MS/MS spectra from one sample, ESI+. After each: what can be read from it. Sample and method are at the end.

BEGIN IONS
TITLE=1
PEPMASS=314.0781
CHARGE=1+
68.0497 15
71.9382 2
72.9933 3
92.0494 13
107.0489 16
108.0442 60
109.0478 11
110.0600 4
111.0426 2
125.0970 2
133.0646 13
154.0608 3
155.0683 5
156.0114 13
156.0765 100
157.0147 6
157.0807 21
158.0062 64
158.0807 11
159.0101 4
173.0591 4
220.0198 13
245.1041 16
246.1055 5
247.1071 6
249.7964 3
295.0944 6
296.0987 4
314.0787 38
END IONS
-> Low-mass fragments fit 158.0807 C7H12NO3+, 156.0765 C6H10N3O2+, 108.0442 C6H6NO+, 107.0489 C7H7O+, 92.0494 C6H6N+, 68.0497 C4H6N+. No formula scored well. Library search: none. Elutes at 218 s.

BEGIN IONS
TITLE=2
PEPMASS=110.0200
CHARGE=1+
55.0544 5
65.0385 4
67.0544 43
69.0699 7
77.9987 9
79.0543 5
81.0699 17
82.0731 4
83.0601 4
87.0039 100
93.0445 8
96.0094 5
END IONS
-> No formula scored well. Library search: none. Elutes at 218 s.

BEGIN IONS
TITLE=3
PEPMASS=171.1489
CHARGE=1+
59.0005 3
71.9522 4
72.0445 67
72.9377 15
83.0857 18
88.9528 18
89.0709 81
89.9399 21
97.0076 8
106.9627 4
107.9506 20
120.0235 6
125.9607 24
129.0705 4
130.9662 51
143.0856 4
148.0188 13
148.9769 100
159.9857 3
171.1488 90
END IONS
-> Best ion formula, uncertain: C9H19N2O+. Elutes at 225 s.

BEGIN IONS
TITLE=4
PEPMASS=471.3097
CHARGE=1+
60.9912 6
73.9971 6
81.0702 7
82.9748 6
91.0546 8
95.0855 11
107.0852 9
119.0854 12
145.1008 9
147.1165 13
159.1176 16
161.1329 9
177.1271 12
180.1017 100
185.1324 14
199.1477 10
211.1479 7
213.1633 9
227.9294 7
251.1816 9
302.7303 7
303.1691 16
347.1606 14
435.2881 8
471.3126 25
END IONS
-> Best ion formula, uncertain: C29H43O5+. This ion alone may not settle the call. Much of the strong signal is not assigned to this ion. Elutes at 225 s.

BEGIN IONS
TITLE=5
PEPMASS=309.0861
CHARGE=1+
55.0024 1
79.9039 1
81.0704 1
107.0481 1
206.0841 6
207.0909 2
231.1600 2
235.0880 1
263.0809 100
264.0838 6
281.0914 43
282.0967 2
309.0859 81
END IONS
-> Neutral losses: CO to 281.0914, CH2O2 to 263.0809. [M+H]+ of C17H12N2O4, probably Flazin, O=C(O)c1cc2c([nH]c3ccccc32)c(-c2ccc(CO)o2)n1. Elutes at 228 s.
Possible structures for C17H12N2O4 [M+H]+ (probability): Flazin, O=C(O)c1cc2c([nH]c3ccccc32)c(-c2ccc(CO)o2)n1, p=0.76; other, p=0.24

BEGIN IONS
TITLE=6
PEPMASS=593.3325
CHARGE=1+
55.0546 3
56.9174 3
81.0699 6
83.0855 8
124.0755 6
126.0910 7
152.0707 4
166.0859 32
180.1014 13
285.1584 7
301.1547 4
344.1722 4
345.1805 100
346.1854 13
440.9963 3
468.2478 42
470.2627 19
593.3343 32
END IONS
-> [M+H]+ of C33H44N4O6; best candidate, uncertain: Urobilinogen, CCC1=C(C)C(Cc2[nH]c(Cc3[nH]c(CC4NC(=O)C(C)=C4CC)c(C)c3CCC(=O)O)c(CCC(=O)O)c2C)NC1=O. Elutes at 229 s.
Possible structures for C33H44N4O6 [M+H]+ (probability): Urobilinogen, CCC1=C(C)C(Cc2[nH]c(Cc3[nH]c(CC4NC(=O)C(C)=C4CC)c(C)c3CCC(=O)O)c(CCC(=O)O)c2C)NC1=O, p=0.54; other, p=0.46

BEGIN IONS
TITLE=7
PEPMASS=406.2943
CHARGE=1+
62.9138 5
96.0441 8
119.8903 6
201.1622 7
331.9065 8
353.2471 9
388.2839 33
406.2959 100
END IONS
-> Neutral losses: H2O to 388.2839. Best ion formula, uncertain: C24H40NO4+. Elutes at 232 s.

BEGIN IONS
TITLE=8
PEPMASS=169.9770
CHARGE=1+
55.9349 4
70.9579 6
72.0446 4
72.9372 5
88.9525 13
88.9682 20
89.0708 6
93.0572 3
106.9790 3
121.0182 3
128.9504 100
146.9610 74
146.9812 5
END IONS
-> Likely inorganic or metal-containing ion. Elutes at 233 s.

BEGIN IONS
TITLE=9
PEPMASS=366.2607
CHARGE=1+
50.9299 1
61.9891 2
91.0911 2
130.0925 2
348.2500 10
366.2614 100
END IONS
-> Neutral losses: H2O to 348.2500. Best ion formula, uncertain: C19H37NNaO4+. Elutes at 233 s.

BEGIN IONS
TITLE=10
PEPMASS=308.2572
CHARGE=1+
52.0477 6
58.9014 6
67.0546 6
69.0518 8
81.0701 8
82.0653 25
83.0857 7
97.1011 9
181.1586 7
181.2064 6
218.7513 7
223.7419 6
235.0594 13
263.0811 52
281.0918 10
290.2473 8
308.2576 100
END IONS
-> Neutral losses: H2O to 290.2473. Low-mass fragments fit 97.1011 C7H13+, 83.0857 C6H11+, 82.0653 C5H8N+, 81.0701 C6H9+, 67.0546 C5H7+. No formula scored well. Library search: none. Elutes at 233 s.

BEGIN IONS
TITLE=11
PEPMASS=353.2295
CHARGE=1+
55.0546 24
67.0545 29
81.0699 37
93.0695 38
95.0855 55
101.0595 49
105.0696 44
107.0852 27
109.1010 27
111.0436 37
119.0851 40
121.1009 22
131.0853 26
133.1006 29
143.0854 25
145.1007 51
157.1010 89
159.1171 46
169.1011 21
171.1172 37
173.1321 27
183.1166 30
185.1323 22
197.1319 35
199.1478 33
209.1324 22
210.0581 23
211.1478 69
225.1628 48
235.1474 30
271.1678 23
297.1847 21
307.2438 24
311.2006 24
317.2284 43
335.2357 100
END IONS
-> Low-mass fragments fit 159.1171 C12H15+, 157.1010 C12H13+, 145.1007 C11H13+, 119.0851 C9H11+, 105.0696 C8H9+, 101.0595 C5H9O2+, 95.0855 C7H11+, 93.0695 C7H9+. No formula scored well. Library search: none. Elutes at 235 s.

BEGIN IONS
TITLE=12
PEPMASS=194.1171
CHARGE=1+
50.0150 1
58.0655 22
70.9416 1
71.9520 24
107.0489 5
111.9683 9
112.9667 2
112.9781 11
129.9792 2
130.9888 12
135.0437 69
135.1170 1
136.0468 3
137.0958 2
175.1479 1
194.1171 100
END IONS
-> Neutral losses: C3H9N to 135.0437. C11H16NO2+; most likely C11H16NO2 as [M]+. No structure assigned. Elutes at 235 s.
Possible structures for C11H16NO2 [M]+ (probability): (4-carboxyphenyl)methyl-trimethylazanium, C[N+](C)(C)Cc1ccc(C(=O)O)cc1, p=0.48; (3-carboxyphenyl)methyl-trimethylazanium, C[N+](C)(C)Cc1cccc(C(=O)O)c1, p=0.03; other, p=0.49

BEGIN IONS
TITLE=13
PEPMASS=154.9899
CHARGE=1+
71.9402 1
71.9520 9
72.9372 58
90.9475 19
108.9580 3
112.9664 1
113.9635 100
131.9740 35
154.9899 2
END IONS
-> Likely inorganic or metal-containing ion. Elutes at 236 s.

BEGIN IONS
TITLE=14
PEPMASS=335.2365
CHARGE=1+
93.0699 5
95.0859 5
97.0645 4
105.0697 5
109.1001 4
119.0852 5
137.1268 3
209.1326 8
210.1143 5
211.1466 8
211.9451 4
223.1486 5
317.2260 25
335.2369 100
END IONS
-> Neutral losses: H2O to 317.2260. Best ion formula, uncertain: C24H31O+. Elutes at 236 s.

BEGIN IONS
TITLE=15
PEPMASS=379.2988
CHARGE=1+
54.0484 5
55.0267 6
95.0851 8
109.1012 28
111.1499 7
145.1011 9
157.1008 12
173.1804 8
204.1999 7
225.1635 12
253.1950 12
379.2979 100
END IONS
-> Best ion formula, uncertain: C27H39O+. Elutes at 241 s.
Possible structures (probability): diosgenin, CC1CCC2(OC1)OC1CC3C4CC=C5CC(O)CCC5(C)C4CCC3(C)C1C2C as [M+H-2H2O]+, p=0.30; CC(C)C#CC(O)C(C)C1=CCC2C3=CC=C4CCCCC4(C)C3CCC12C as [M+H]+, p=0.07; C=C(C)C1CCC(C)=CCCC(C)=CCCC2(C)OC2C1Cc1ccccc1 as [M+H]+, p=0.05; other, p=0.58

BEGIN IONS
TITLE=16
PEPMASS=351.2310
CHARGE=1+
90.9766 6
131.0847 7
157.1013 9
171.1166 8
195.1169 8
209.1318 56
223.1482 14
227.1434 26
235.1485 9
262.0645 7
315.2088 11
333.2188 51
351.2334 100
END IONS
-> Low-mass fragments fit 171.1166 C13H15+, 157.1013 C12H13+, 131.0847 C10H11+. No formula scored well. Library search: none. Elutes at 242 s.

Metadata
Source: Rattus norvegicus
Mass spectrometer: Q Exactive
Setting: site MI
Material: cecum
Method: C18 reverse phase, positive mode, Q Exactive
Extract: 50% MeOH
Study: CMI - SEED - Cecum Metabolomics
